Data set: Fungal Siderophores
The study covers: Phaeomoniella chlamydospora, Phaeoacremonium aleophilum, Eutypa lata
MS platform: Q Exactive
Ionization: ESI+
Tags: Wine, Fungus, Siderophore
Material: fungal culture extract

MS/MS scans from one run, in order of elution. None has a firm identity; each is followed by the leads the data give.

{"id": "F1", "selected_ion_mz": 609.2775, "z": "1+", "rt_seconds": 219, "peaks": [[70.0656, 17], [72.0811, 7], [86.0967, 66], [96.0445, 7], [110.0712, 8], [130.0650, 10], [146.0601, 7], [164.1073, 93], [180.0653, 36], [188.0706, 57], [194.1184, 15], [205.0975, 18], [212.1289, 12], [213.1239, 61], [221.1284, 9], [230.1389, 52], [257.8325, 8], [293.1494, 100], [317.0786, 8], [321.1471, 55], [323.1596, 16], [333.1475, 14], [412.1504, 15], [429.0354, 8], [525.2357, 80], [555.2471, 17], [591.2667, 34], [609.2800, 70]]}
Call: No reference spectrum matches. Formula candidates: C28H41N4O11+, score 0.34. Precursor loses H2O to 591.2667, 3 H2O to 555.2471. By mass alone: 164.1073 C10H14NO+, 130.0650 C9H8N+, 110.0712 C5H8N3+, 96.0445 C5H6NO+, 86.0967 C5H12N+, 72.0811 C4H10N+, 70.0656 C4H8N+. Commonly read as 86.0967 (leucine or isoleucine immonium), 70.0656 (proline immonium), though other structures fit.

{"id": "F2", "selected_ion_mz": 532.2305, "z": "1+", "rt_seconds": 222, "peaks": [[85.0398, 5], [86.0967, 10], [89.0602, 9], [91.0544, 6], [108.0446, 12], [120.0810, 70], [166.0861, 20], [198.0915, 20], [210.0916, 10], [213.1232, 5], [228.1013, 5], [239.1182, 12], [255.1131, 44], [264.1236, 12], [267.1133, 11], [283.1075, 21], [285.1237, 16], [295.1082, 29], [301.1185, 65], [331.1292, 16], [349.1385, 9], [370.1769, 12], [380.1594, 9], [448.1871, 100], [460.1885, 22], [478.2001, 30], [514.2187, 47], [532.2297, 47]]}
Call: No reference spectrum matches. Formula candidates: C26H34N3O9+, score 0.32; C27H30N7O5+, score 0.13; C27H38N3O4S2+, score 0.12. Precursor loses H2O to 514.2187, 3 H2O to 478.2001, C6H10O5 to 370.1769. By mass alone: 120.0810 C8H10N+, 108.0446 C6H6NO+, 91.0544 C7H7+, 89.0602 C4H9O2+, 86.0967 C5H12N+, 85.0398 C3H5N2O+. Commonly read as 120.0810 (phenylalanine immonium), though other structures fit.

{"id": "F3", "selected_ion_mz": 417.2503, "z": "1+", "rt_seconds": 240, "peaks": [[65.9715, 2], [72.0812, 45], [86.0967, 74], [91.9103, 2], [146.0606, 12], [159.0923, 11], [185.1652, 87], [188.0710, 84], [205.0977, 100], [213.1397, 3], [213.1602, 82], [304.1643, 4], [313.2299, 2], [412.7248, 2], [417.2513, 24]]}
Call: Tentatively CCC(C)C(N)C(=O)NC(C(=O)NC(Cc1c[nH]c2ccccc12)C(=O)O)C(C)C or a related isomer (C22H32N4O4, [M+H]+). Class: Polypeptides. Estimated probability 0.53.
Peaks:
  417.2513: precursor
  213.1602: C11H21N2O2+
  205.0977: C11H13N2O2+
  188.0710: C11H10NO2+
  185.1652: C10H21N2O+
  159.0923: C10H11N2+
  146.0606: C9H8NO+
  86.0967: C5H12N+
  72.0812: C4H10N+

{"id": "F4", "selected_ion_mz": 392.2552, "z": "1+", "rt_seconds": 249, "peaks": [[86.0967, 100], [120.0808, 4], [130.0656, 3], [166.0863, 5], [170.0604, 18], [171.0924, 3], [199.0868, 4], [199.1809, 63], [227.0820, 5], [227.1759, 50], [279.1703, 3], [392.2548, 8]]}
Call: Tentatively Leu-Leu-Phe, CC(C)CC(N)C(=O)NC(CC(C)C)C(=O)NC(Cc1ccccc1)C(=O)O or a related isomer (C21H33N3O4, [M+H]+). Estimated probability 0.52.
Possible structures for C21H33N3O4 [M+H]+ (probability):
  Leu-Leu-Phe, CC(C)CC(N)C(=O)NC(CC(C)C)C(=O)NC(Cc1ccccc1)C(=O)O: 0.21
  Ile-Leu-Phe, CCC(C)C(N)C(=O)NC(CC(C)C)C(=O)NC(Cc1ccccc1)C(=O)O: 0.05
  Leu-Ile-Phe, CCC(C)C(NC(=O)C(N)CC(C)C)C(=O)NC(Cc1ccccc1)C(=O)O: 0.05
  Ile-Ile-Phe, CCC(C)C(N)C(=O)NC(C(=O)NC(Cc1ccccc1)C(=O)O)C(C)CC: 0.04
  not listed: 0.65
Peaks:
  392.2548: precursor
  227.1759: C12H23N2O2+
  199.1809: C11H23N2O+
  199.0868: C12H11N2O+
  170.0604: C11H8NO+
  166.0863: C9H12NO2+
  86.0967: C5H12N+

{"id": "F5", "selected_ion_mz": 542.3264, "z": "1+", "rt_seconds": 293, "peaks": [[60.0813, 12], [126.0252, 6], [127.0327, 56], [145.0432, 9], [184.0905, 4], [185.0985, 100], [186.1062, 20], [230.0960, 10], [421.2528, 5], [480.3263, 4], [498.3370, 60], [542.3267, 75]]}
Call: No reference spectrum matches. Formula candidates: C27H48N3O6S+, score 0.18. Precursor loses CO2 to 498.3370. By mass alone: 60.0813 C3H10N+.

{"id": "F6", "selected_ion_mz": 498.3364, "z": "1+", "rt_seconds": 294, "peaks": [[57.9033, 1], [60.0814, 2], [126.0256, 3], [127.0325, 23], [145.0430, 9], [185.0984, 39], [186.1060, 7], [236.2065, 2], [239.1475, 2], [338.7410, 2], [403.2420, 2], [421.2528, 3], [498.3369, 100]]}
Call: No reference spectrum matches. Formula candidates: C26H48N3O4S+, score 0.08. By mass alone: 60.0814 C3H10N+.

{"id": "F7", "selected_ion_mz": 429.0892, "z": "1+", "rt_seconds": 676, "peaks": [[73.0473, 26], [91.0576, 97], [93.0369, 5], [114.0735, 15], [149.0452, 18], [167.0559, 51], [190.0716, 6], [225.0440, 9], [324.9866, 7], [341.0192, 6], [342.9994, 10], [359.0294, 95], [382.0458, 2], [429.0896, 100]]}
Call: Likely siloxane background ion. Estimated probability 0.95.

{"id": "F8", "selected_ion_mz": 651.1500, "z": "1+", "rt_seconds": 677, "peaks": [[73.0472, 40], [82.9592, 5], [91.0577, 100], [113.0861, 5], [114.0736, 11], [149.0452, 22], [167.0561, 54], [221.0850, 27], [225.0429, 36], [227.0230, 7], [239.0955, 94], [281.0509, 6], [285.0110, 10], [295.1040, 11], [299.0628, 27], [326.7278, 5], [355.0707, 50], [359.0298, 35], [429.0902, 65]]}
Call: Likely siloxane background ion. Estimated probability 0.95.

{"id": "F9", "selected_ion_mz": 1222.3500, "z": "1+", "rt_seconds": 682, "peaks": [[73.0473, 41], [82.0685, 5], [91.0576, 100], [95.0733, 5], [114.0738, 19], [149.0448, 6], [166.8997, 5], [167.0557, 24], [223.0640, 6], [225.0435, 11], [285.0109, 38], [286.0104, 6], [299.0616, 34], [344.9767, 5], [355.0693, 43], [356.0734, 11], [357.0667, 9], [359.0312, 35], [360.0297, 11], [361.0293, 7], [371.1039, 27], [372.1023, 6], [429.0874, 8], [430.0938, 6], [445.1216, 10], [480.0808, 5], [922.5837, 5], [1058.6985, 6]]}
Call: Likely siloxane background ion. Estimated probability 0.95.

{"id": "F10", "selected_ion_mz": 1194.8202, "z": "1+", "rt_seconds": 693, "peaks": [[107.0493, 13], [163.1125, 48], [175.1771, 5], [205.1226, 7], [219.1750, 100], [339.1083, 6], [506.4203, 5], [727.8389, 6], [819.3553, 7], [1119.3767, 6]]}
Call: [M+NH4]+ of C73H108O12; best candidate, uncertain: Antioxidant 1010, CC(C)(C)c1cc(CCC(=O)OCC(COC(=O)CCc2cc(C(C)(C)C)c(O)c(C(C)(C)C)c2)(COC(=O)CCc2cc(C(C)(C)C)c(O)c(C(C)(C)C)c2)COC(=O)CCc2cc(C(C)(C)C)c(O)c(C(C)(C)C)c2)cc(C(C)(C)C)c1O. Estimated probability 0.66.
Possible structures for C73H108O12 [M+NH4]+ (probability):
  Antioxidant 1010, CC(C)(C)c1cc(CCC(=O)OCC(COC(=O)CCc2cc(C(C)(C)C)c(O)c(C(C)(C)C)c2)(COC(=O)CCc2cc(C(C)(C)C)c(O)c(C(C)(C)C)c2)COC(=O)CCc2cc(C(C)(C)C)c(O)c(C(C)(C)C)c2)cc(C(C)(C)C)c1O: 0.66
  not listed: 0.34
Peaks:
  506.4203: C31H56NO4+
  339.1083: C16H19O8+
  219.1750: C15H23O+
  205.1226: C13H17O2+
  163.1125: C11H15O+
  107.0493: C7H7O+

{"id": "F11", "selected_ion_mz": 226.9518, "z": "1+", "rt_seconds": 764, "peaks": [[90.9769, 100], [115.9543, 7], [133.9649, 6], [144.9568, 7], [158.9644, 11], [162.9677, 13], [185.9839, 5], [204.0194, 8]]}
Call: Likely inorganic or metal-containing ion. Estimated probability 0.80.
